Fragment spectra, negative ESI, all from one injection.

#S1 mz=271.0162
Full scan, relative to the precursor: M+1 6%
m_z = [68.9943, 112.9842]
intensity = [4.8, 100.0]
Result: Reads as inorganic or metal-containing ion. (p = 0.65). Observed at 34.2 min. CE 21.5.

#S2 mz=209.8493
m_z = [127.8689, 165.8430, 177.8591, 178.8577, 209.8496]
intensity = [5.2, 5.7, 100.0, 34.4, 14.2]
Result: Reads as inorganic or metal-containing ion. (p = 0.80). Observed at 34.3 min. CE 21.5.

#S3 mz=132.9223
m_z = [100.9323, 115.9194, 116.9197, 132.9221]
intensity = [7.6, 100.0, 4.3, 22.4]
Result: Reads as inorganic or metal-containing ion. A better scan would help confirm this. (p = 0.78). Observed at 34.2 min. CE 21.5.

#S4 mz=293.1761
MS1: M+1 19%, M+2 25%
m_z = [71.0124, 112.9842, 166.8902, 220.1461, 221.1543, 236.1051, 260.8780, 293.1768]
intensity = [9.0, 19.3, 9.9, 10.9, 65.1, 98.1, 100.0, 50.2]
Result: Ion C17H25O4-, likely [M-H]- of C17H26O4; structure open. A better scan would help confirm this. (p = 0.86). Observed at 34.2 min. CE 21.5.
Peak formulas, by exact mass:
- m/z 293.1768 C17H25O4- (precursor)
- m/z 236.1051 C13H16O4-•
- m/z 221.1543 C14H21O2- (C3H4O2 lost)
- m/z 220.1461 C14H20O2-•

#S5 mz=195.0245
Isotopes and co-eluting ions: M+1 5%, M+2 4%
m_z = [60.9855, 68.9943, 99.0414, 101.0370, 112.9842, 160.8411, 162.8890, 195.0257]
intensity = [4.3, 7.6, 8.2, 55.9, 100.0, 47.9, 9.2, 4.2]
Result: Reads as inorganic or metal-containing ion. (p = 0.80). Observed at 34.2 min. CE 21.5.

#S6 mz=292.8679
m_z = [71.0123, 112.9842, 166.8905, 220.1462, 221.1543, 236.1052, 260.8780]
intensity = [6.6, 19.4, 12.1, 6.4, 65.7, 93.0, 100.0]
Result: Reads as inorganic or metal-containing ion. A better scan would help confirm this. (p = 0.78) The spectrum may be mixed. Observed at 34.3 min. CE 21.5.

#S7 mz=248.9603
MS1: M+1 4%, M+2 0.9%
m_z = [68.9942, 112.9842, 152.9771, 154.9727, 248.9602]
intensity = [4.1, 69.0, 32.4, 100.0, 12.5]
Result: Reads as inorganic or metal-containing ion. (p = 0.80). Observed at 34.3 min. CE 21.5.

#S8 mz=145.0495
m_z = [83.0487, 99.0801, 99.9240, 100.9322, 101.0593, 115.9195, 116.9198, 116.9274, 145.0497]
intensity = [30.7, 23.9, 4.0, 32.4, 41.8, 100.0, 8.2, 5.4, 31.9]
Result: Reads as inorganic or metal-containing ion. A better scan would help confirm this. (p = 0.78) The spectrum may be mixed. Observed at 34.3 min. CE 21.5.

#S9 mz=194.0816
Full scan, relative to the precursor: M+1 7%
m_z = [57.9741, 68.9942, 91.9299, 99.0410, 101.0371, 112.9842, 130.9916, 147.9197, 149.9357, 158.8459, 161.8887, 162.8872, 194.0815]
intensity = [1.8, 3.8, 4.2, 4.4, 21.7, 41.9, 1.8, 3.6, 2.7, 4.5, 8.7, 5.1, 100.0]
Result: Reads as inorganic or metal-containing ion. A better scan would help confirm this. (p = 0.78). Observed at 34.3 min. CE 21.5.

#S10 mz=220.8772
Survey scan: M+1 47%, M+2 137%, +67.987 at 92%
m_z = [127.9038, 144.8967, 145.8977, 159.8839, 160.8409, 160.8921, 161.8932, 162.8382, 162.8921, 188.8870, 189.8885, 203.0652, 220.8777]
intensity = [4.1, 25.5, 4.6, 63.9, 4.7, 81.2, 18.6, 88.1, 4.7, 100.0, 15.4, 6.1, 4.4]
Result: Reads as inorganic or metal-containing ion. (p = 0.80). Observed at 34.2 min. CE 21.5.

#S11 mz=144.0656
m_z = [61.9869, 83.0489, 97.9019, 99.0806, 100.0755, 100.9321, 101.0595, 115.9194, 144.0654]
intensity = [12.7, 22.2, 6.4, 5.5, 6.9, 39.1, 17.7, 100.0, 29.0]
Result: Reads as inorganic or metal-containing ion. (p = 0.80). Observed at 34.2 min. CE 21.5.

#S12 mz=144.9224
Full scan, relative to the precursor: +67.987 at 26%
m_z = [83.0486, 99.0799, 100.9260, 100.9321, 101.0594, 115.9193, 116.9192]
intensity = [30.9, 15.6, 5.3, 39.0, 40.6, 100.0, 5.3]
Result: Reads as inorganic or metal-containing ion. (p = 0.80). Observed at 34.2 min. CE 21.5.

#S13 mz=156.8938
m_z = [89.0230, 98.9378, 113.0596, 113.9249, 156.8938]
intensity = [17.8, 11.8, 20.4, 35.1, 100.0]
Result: Reads as inorganic or metal-containing ion. (p = 0.80) The spectrum may be mixed. Observed at 34.2 min. CE 21.5.

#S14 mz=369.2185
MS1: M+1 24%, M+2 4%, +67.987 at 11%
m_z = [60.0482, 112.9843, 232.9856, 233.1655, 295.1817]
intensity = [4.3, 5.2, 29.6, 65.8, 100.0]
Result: Candidate ion formulas, none certain: C22H29N2O3- 0.86. Top candidate: [M-H]- of C22H30N2O3. Under C22H29N2O3-: fragments: 295.1817 C19H23N2O-, 233.1655 C14H21N2O-. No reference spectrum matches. Observed at 34.2 min. CE 21.5.

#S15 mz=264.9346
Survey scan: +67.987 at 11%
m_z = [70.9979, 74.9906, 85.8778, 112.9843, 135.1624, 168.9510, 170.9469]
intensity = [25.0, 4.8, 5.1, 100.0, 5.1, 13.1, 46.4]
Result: Reads as inorganic or metal-containing ion. (p = 0.80). Observed at 34.3 min. CE 21.5.

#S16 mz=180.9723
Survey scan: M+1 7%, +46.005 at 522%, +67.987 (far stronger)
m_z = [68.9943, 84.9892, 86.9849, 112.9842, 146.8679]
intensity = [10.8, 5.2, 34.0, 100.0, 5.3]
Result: Reads as inorganic or metal-containing ion. (p = 0.80). Observed at 34.3 min. CE 21.5.

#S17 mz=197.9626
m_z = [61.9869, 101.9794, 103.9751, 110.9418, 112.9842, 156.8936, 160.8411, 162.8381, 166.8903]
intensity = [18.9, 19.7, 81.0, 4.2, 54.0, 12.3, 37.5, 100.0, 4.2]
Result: Reads as inorganic or metal-containing ion. (p = 0.80) The spectrum may be mixed. Observed at 34.2 min. CE 21.5.

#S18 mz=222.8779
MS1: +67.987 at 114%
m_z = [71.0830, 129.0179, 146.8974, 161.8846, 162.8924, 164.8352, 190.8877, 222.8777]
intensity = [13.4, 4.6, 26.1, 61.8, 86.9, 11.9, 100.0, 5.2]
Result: Reads as inorganic or metal-containing ion. (p = 0.80). Observed at 34.2 min. CE 21.5.

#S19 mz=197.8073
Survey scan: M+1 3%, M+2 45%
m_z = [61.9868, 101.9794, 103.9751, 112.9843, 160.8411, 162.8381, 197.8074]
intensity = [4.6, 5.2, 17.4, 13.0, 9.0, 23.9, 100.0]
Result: Reads as inorganic or metal-containing ion. (p = 0.80). Observed at 34.2 min. CE 21.5.

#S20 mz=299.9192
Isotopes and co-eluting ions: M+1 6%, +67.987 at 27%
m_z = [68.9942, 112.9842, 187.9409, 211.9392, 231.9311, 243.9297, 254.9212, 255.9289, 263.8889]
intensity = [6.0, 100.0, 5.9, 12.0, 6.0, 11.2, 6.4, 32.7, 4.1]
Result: Reads as inorganic or metal-containing ion. (p = 0.80). Observed at 34.3 min. CE 21.5.

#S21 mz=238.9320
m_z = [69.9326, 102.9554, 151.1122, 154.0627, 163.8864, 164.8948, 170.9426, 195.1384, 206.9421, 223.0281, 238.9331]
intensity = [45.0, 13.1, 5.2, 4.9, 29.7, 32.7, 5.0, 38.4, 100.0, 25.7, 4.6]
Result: Reads as inorganic or metal-containing ion. (p = 0.80) The spectrum may be mixed. Observed at 34.3 min. CE 21.5.

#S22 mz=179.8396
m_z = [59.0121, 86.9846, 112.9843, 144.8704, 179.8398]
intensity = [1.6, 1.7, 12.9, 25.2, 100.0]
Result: Reads as inorganic or metal-containing ion. (p = 0.80). Observed at 34.2 min. CE 21.5.

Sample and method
Organism or sample type: Solanum lycopersicum
Instrument: Thermo Q Exactive Plus Orbitrap
Material: roots
Method: C30 reversed phase, negative mode
Extract: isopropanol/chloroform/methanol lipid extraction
Strain: Moneymaker
Treatment: control (no waterlogging)
Sample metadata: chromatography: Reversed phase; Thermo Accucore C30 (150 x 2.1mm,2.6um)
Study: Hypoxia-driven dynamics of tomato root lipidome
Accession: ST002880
